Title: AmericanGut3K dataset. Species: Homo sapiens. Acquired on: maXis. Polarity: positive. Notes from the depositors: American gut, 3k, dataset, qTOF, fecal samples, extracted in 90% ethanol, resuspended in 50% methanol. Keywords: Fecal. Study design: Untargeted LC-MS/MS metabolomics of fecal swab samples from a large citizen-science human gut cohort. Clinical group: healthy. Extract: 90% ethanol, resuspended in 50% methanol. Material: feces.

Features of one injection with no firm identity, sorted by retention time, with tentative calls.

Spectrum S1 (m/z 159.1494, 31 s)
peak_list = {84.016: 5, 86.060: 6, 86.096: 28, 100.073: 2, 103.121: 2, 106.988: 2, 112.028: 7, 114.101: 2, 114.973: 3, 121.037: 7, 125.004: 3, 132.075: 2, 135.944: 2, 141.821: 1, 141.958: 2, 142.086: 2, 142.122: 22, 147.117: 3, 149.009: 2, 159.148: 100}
Losses from the precursor: NH3 to 142.122. Ion C8H19N2O+, likely [M+H]+ of C8H18N2O; structure open. This scan alone may not settle the call.
Structure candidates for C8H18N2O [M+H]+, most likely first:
- C3:0 Cadaverine, CCC(=O)NCCCCCN: 0.11
- 4-amino-N-butylbutanamide, CCCCNC(=O)CCCN: 0.03
- not listed: 0.86

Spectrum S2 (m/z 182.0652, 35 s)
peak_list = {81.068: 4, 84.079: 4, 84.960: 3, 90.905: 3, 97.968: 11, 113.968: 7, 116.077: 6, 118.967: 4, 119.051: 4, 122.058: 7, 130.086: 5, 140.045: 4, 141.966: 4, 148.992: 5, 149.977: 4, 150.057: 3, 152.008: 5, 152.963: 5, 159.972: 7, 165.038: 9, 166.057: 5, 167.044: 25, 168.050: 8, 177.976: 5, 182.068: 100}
Losses from the precursor: NH3 to 165.038. By mass alone: 140.045 C5H6N3O2+. Formula: undetermined. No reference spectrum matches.

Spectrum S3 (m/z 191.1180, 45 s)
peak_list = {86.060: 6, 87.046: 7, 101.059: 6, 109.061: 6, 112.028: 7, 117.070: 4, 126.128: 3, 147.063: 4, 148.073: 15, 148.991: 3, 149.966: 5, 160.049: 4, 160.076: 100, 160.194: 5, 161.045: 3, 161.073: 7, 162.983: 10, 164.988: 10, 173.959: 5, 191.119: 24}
Losses from the precursor: CH5N to 160.076. Assigned ions: 160.076 C10H10NO+, 117.070 C9H9+, 86.060 C4H8NO+. Ion C11H15N2O+, likely [M+H]+ of C11H14N2O; structure open. Likely class: Indoles and derivatives.
Structure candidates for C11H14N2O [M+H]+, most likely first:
- alline, CN1CCC2(O)c3ccccc3NC12: 0.36
- N-Methylserotonin, CNCCc1c[nH]c2ccc(O)cc12: 0.07
- Norpsilocin, CNCCc1c[nH]c2cccc(O)c12: 0.05
- not listed: 0.52

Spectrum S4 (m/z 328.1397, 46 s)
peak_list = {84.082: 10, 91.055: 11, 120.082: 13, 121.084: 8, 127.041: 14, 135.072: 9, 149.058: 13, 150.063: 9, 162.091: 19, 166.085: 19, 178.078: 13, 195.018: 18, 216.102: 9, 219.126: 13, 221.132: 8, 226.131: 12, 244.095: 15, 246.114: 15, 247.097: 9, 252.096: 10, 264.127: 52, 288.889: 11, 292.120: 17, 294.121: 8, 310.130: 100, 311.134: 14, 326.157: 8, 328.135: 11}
Losses from the precursor: H2O to 310.130. Assigned ions: 246.114 C14H16NO3+, 162.091 C10H12NO+. Best ion formula, uncertain: C15H22NO7+.

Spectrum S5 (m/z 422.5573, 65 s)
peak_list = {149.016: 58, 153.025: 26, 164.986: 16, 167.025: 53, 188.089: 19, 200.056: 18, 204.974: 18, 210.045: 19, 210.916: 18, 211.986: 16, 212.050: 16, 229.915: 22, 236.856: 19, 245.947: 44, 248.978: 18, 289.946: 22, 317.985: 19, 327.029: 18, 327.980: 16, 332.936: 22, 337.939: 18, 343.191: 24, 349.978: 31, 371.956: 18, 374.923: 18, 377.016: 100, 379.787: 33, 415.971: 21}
Likely inorganic or metal-containing ion.

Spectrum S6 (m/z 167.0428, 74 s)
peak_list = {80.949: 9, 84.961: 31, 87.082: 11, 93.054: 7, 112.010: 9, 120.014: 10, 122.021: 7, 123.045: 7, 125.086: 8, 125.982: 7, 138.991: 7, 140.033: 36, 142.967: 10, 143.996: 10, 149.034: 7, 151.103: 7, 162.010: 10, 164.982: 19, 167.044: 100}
Losses from the precursor: HCN to 140.033, CH3NO to 122.021. Formula: undetermined. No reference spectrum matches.

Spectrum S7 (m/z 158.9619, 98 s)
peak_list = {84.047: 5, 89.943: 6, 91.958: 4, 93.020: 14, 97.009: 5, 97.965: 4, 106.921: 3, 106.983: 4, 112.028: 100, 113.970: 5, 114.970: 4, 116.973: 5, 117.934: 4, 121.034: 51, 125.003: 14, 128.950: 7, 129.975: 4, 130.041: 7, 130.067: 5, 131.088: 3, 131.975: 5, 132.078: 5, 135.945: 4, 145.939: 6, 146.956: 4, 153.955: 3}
Likely inorganic or metal-containing ion. This scan alone may not settle the call.

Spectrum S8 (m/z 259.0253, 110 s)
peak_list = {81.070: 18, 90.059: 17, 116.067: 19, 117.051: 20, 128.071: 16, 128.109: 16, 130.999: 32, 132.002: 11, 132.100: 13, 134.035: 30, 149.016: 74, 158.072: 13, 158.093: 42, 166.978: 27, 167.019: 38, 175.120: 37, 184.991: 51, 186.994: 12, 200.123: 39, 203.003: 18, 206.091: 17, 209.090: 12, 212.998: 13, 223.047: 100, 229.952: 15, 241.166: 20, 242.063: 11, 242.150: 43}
Probably not a sample metabolite as such: iron adduct ion, FeC9H15O5+. This scan alone may not settle the call.

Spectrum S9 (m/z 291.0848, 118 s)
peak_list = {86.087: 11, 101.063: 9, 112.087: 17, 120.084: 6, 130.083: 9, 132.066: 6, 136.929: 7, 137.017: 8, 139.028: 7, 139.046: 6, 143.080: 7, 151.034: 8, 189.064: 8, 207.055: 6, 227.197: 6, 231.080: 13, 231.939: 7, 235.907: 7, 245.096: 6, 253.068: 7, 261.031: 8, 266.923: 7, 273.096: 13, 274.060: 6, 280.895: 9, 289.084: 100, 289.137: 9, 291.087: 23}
By mass alone: 132.066 C5H10NO3+, 112.087 C5H10N3+. Formula: undetermined. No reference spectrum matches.

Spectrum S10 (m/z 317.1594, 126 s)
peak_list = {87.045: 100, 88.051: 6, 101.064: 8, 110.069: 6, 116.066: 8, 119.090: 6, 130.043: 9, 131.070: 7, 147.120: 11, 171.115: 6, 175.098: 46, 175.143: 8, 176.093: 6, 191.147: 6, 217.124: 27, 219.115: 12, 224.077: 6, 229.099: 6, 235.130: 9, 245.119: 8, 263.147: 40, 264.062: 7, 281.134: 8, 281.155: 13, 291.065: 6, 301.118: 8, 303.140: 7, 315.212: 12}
Fragment formulas: 175.098 C8H15O4+, 131.070 C6H11O3+, 87.045 C4H7O2+. Best ion formula, uncertain: C15H25O7+.

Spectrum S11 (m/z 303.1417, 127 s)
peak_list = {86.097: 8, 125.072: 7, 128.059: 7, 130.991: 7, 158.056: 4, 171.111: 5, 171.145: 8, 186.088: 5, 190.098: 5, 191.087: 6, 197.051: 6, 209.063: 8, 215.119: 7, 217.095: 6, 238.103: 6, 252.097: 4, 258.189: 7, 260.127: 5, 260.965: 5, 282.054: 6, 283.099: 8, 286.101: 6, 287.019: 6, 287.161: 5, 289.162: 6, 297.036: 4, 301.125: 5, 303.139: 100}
Best ion formula, uncertain: C17H20NO4+. The selected precursor is its M+1 isotope peak.

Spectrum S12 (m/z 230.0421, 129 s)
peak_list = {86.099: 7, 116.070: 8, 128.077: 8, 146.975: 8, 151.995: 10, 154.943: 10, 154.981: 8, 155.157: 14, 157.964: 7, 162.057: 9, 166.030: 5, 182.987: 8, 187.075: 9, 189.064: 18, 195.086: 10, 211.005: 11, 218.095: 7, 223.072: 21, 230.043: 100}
Losses from the precursor: C6H6 to 151.995. Ion formula C10H9NNaO4+; adduct and structure open. This ion alone may not settle the call.

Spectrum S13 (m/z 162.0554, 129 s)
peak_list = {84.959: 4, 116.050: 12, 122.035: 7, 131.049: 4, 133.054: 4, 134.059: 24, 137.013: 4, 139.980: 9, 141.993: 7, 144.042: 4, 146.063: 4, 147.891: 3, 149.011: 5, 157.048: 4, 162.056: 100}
Losses from the precursor: CH2O2 to 116.050. Ion formula C9H8NO2+; adduct and structure open. This scan alone may not settle the call.

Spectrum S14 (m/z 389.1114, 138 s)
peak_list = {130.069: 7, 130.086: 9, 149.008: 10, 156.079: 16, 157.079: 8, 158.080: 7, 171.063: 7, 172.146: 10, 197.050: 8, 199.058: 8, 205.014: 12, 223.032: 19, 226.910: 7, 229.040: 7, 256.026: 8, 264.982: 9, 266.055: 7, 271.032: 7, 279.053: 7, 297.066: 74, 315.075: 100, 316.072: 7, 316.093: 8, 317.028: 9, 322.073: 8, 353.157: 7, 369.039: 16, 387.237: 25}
Best ion formula, uncertain: C20H18N2NaO5+. This ion alone may not settle the call.

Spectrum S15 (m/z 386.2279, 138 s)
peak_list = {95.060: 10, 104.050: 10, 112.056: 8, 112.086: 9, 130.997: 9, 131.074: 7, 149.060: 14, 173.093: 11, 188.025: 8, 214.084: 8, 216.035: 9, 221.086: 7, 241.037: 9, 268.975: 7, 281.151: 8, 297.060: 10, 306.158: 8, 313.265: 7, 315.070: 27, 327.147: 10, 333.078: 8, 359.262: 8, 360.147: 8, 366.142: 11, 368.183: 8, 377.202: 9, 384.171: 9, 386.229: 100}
By mass alone: 104.050 C7H6N+, 95.060 C5H7N2+. Formula: undetermined. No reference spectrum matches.

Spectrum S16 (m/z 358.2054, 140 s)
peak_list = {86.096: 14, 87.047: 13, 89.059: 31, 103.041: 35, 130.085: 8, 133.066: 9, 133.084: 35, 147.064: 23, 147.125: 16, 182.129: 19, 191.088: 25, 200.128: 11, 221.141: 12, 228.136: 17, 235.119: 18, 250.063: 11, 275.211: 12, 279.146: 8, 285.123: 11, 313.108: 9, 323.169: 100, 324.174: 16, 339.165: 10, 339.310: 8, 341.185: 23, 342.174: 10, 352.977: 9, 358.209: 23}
Losses from the precursor: H2O + NH3 to 323.169. By mass alone: 147.125 C5H15N4O+, 86.096 C5H12N+. Formula: undetermined. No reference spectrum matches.

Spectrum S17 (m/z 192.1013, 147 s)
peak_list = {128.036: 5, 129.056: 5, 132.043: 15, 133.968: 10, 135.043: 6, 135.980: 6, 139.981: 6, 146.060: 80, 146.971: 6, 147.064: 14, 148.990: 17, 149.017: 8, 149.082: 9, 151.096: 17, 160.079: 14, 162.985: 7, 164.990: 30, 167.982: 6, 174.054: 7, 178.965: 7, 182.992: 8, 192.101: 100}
Losses from the precursor: C2H6O to 146.060. Ion formula C11H14NO2+; adduct and structure open. This scan alone may not settle the call.

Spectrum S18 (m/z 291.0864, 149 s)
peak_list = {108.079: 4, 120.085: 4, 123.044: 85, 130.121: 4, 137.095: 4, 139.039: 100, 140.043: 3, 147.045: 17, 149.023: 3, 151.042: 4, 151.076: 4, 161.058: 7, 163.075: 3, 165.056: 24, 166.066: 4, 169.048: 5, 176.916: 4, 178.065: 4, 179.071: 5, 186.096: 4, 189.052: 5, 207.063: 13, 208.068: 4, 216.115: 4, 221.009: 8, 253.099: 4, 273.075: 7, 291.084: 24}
By mass alone: 139.039 C7H7O3+, 123.044 C7H7O2+. Formula: undetermined. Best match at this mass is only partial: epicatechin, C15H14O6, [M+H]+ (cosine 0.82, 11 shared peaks).

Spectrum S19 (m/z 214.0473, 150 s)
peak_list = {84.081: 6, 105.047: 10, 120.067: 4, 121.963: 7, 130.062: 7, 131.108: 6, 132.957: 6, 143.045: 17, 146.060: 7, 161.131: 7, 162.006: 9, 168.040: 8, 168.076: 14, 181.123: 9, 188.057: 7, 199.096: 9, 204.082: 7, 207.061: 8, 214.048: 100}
Ion formula C10H9NNaO3+; adduct and structure open. This ion alone may not settle the call.
